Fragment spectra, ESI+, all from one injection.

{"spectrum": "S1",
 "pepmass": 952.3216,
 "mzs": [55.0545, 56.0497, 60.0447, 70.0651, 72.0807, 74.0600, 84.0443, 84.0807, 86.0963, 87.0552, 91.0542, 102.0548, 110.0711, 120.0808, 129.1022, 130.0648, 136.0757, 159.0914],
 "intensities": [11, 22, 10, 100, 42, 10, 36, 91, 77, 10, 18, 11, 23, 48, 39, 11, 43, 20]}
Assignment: Fragments with one fitting formula: 159.0914 C10H11N2+, 136.0757 C8H10NO+, 130.0648 C9H8N+, 129.1022 C6H13N2O+, 120.0808 C8H10N+, 110.0711 C5H8N3+, 102.0548 C4H8NO2+, 91.0542 C7H7+, 87.0552 C3H7N2O+, 86.0963 C5H12N+, 84.0807 C5H10N+, 84.0443 C4H6NO+, 74.0600 C3H8NO+, 72.0807 C4H10N+, 70.0651 C4H8N+, 60.0447 C2H6NO+, 56.0497 C3H6N+, 55.0545 C4H7+. Commonly read as 159.0914 (tryptophan immonium), 136.0757 (tyrosine immonium), 120.0808 (phenylalanine immonium), though other structures fit. Observed at 5.2 min.

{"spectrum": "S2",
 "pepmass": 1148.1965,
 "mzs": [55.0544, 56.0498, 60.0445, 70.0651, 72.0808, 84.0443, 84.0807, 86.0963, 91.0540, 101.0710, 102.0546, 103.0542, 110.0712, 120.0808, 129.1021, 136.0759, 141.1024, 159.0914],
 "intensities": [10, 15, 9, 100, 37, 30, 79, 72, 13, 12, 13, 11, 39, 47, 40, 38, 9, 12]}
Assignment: Fragments with one fitting formula: 159.0914 C10H11N2+, 141.1024 C7H13N2O+, 136.0759 C8H10NO+, 129.1021 C6H13N2O+, 120.0808 C8H10N+, 110.0712 C5H8N3+, 103.0542 C8H7+, 102.0546 C4H8NO2+, 101.0710 C4H9N2O+, 91.0540 C7H7+, 86.0963 C5H12N+, 84.0807 C5H10N+, 84.0443 C4H6NO+, 72.0808 C4H10N+, 70.0651 C4H8N+, 60.0445 C2H6NO+, 56.0498 C3H6N+, 55.0544 C4H7+. Commonly read as 136.0759 (tyrosine immonium), 120.0808 (phenylalanine immonium), 110.0712 (histidine immonium), though other structures fit. Observed at 5.2 min.

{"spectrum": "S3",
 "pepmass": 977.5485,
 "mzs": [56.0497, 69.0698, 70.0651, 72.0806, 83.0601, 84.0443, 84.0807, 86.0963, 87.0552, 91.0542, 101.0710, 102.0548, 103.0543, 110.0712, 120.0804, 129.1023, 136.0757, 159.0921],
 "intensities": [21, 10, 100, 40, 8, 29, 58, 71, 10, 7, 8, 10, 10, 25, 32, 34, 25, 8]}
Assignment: Fragments with one fitting formula: 159.0921 C10H11N2+, 136.0757 C8H10NO+, 129.1023 C6H13N2O+, 120.0804 C8H10N+, 110.0712 C5H8N3+, 103.0543 C8H7+, 102.0548 C4H8NO2+, 101.0710 C4H9N2O+, 91.0542 C7H7+, 87.0552 C3H7N2O+, 86.0963 C5H12N+, 84.0807 C5H10N+, 84.0443 C4H6NO+, 83.0601 C4H7N2+, 72.0806 C4H10N+, 70.0651 C4H8N+, 69.0698 C5H9+, 56.0497 C3H6N+. Commonly read as 136.0757 (tyrosine immonium), 120.0804 (phenylalanine immonium), 110.0712 (histidine immonium), though other structures fit. Observed at 5.2 min.

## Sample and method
Sample origin: Mus musculus
Mass spectrometer: Q Exactive
Material: feces
Strain: C57BL/6J
Method: Q Exactive
Study: Hyperglycemic Gut Antibiotic Resilience
Keywords: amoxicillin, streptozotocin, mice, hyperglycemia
